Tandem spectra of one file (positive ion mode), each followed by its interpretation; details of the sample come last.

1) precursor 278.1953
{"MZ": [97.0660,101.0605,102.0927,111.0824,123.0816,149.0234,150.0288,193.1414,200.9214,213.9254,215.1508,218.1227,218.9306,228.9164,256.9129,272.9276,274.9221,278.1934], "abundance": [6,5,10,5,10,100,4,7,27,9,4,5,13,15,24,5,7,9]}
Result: Tentative composition C13H28NO5+. This scan alone may not settle the call. Retention time: 100 s.

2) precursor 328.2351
{"MZ": [86.0977,89.0602,126.0558,133.0863,145.1246,172.0967,177.1143,189.1262,195.1249,229.1582,283.1746,284.1825], "abundance": [7,100,11,55,5,44,12,8,6,42,100,21], "assignment": ["","C4H9O2+","","C6H13O3+","","C8H14NO3+","C11H15NO+•","","","","C12H27O7+ (C2H7N lost)",""]}
Result: Tentative composition C14H34NO7+. This scan alone may not settle the call. Estimated probability 0.74. Retention time: 94 s.

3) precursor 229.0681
{"MZ": [78.9583,81.0709,84.9610,95.0869,102.0929,123.1186,125.0972,192.9132,197.0420,198.0479,200.9212,201.0451,201.9228,203.0262,210.9236,218.9321,221.0335,229.0681], "abundance": [2,2,7,3,12,7,2,7,100,9,6,2,2,7,2,3,10,44], "assignment": ["","","","","","","","","C7H10NaO5+ (CH4O lost)","","","","","","","","","C8H14NaO6+ (precursor)"]}
Result: Tentative composition C8H14NaO6+. This scan alone may not settle the call. Estimated probability 0.72. Retention time: 97 s.

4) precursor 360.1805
{"MZ": [81.0712,100.0772,102.0917,105.0344,107.0864,123.1185,124.1136], "abundance": [4,6,100,4,6,21,4], "assignment": ["","","","","C8H11+","",""]}
Result: Tentative composition C20H26NO5+. Class: Benzene and substituted derivatives. This scan alone may not settle the call. Estimated probability 0.90. Retention time: 93 s.

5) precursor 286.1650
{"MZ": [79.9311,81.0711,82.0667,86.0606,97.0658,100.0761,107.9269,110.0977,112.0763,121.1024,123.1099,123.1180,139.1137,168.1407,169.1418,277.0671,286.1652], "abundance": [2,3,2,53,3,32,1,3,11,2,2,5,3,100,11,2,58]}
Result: Tentative composition C14H24NO5+. This scan alone may not settle the call. Retention time: 100 s.

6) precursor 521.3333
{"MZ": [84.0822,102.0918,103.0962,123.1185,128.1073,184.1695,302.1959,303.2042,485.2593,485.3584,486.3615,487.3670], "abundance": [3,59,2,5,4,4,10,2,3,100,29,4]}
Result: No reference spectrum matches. Formula: undetermined. Losses from the precursor: HCl to 485.3584. By mass alone: 102.0918 C5H12NO+. Retention time: 93 s.

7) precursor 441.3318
{"MZ": [81.0705,84.0814,102.0917,103.0950,123.1170,124.1201,128.1071,140.1433,141.1470,184.1695,258.1698,380.2794,441.3321], "abundance": [3,5,100,6,9,1,4,12,1,3,4,1,67], "assignment": ["","C5H10N+","C5H12NO+","","","","C7H14NO+","C9H18N+","","","","","C24H45N2O5+ (precursor)"]}
Result: Likely formula C24H44N2O5 ([M+H]+, ion C24H45N2O5+). Estimated probability 0.90. Retention time: 98 s.
Possible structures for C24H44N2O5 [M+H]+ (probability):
- CC1(C)CC(OC(=O)CCC(=O)OC2CC(C)(C)N(CCO)C(C)(C)C2)CC(C)(C)N1 (in silico): 0.16
- none of these: 0.84

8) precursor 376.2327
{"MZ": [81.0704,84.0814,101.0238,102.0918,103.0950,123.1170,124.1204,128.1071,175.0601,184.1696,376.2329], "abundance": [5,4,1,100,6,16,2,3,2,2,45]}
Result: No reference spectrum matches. Ranked ion formulas (unconfirmed): C18H34NO7+ (score 0.88, explains 87%). By mass alone: 102.0918 C5H12NO+. Retention time: 97 s.

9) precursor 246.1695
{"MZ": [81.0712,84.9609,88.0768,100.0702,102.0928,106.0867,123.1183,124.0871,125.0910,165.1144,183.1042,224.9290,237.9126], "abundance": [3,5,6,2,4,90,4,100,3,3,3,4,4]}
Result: Ion formula C12H24NO4+; adduct and structure open. This scan alone may not settle the call. Retention time: 90 s.

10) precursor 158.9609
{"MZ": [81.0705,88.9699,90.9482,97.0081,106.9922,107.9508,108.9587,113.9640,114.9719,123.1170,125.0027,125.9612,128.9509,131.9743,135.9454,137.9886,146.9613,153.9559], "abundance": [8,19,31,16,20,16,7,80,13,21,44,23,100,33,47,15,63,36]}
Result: Likely inorganic or metal-containing ion. Estimated probability 0.80. Retention time: 94 s.

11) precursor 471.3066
{"MZ": [81.0711,84.0821,102.0918,103.0961,114.0567,123.1171,128.1085,152.1081,170.1177,171.1239,184.1715,196.2058,228.7680,239.2151,302.1959,303.2035,453.2982,471.3065], "abundance": [2,6,100,5,5,8,6,2,17,1,1,1,1,1,11,2,2,70], "assignment": ["","","C5H12NO+","","","","","","C9H16NO2+","","","","","","C15H28NO5+","","","C24H43N2O7+ (precursor)"]}
Result: Likely formula C24H42N2O7 ([M+H]+, ion C24H43N2O7+). Estimated probability 0.78. Retention time: 101 s.

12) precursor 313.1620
{"MZ": [80.0245,89.0610,102.0926,103.0404,105.0351,123.0419,123.1180,126.0926,149.0597,174.1145,181.0835,182.0895,183.0629,195.1022,214.1472,216.1231,255.1239,313.1620], "abundance": [3,3,6,4,17,20,4,4,100,4,75,5,23,14,13,30,5,60], "assignment": ["","","","","","C5H8NaO2+","","","C9H9O2+","","C8H14NaO3+","","C7H12NaO4+","C11H15O3+","","","","C14H26NaO6+ (precursor)"]}
Result: Tentative composition C14H26NaO6+. This scan alone may not settle the call. Estimated probability 0.74. Retention time: 99 s.

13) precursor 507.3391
{"MZ": [84.0821,102.0917,128.1070,141.0174,184.1723,206.1524,224.1635,324.1780,325.1848,507.3402], "abundance": [1,44,26,10,17,16,2,33,4,100], "assignment": ["","C5H12NO+","C7H14NO+","","","C11H21NNaO+","C11H23NNaO2+","C15H27NNaO5+","","C26H48N2NaO6+ (precursor)"]}
Result: Tentative composition C26H48N2NaO6+. Estimated probability 0.58. Retention time: 93 s.
Possible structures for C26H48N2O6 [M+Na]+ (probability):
- CC1(C)CC(OC(=O)CCC(=O)OC2CC(C)(C)N(CCO)C(C)(C)C2)CC(C)(C)N1CCO: 0.46
- none of these: 0.54

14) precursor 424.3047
{"MZ": [81.0708,83.1009,102.0917,114.9805,123.1183,184.1709,219.0398,220.9367,302.2012,307.3417,401.0647], "abundance": [7,4,100,4,27,6,4,6,6,5,4], "assignment": ["C6H9+","","C5H12NO+","","","C11H22NO+","","","","",""]}
Result: Tentative composition C24H42NO5+. This ion alone may not settle the call. Estimated probability 0.70. Retention time: 91 s.

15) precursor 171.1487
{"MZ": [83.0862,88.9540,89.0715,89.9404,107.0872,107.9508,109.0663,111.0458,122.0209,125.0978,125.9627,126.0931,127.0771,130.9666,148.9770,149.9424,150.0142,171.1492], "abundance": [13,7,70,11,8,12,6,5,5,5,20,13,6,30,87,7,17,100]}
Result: Tentative composition C9H19N2O+. Much of the strong signal is not assigned to this ion. Retention time: 98 s.

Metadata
Listed for the study as a whole: Homo sapiens, environmental samples
MS platform: Orbitrap (Q-Exactive)
Preparation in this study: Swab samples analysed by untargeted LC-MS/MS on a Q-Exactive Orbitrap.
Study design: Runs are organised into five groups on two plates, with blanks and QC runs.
Run details: material: swab
Accession: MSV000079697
